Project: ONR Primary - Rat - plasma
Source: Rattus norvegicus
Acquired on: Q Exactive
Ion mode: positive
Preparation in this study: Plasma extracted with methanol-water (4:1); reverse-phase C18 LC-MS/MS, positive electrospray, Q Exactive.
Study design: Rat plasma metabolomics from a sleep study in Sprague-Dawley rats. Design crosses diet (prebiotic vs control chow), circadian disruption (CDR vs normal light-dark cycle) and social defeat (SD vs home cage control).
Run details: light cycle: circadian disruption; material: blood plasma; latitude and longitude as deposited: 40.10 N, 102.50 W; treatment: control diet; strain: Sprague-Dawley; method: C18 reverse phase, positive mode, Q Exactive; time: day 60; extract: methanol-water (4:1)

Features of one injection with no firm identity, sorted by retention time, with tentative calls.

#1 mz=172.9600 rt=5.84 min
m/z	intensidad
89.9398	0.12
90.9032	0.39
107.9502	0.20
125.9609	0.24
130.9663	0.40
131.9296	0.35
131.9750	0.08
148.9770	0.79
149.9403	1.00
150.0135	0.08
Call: Likely inorganic or metal-containing ion.

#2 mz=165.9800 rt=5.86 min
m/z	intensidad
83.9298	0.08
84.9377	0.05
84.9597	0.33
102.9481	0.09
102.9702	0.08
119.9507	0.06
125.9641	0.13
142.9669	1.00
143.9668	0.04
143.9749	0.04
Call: Likely inorganic or metal-containing ion.

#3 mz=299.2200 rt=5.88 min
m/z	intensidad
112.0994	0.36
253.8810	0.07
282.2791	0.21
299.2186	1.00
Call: Best ion formula, uncertain: C15H32NaO4+. This ion alone may not settle the call.

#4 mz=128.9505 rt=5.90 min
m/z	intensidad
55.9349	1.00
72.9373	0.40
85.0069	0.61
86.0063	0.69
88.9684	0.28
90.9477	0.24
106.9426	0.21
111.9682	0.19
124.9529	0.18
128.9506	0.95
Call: Likely inorganic or metal-containing ion.

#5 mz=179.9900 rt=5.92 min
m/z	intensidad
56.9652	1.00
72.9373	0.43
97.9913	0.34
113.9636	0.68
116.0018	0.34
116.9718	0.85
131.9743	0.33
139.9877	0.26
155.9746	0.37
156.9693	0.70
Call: Likely inorganic or metal-containing ion.

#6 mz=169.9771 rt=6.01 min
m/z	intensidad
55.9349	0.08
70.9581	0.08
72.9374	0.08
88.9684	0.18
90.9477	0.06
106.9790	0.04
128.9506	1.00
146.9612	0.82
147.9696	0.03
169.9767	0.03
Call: Likely inorganic or metal-containing ion.

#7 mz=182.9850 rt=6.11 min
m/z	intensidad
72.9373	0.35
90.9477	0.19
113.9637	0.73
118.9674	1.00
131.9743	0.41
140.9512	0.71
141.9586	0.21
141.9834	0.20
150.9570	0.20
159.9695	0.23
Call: Likely inorganic or metal-containing ion.

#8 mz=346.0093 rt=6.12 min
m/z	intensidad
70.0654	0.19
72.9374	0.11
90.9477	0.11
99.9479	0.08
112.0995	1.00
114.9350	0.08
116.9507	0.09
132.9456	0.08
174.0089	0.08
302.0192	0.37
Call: Reads as iron adduct ion (FeC10H14N2O8+).
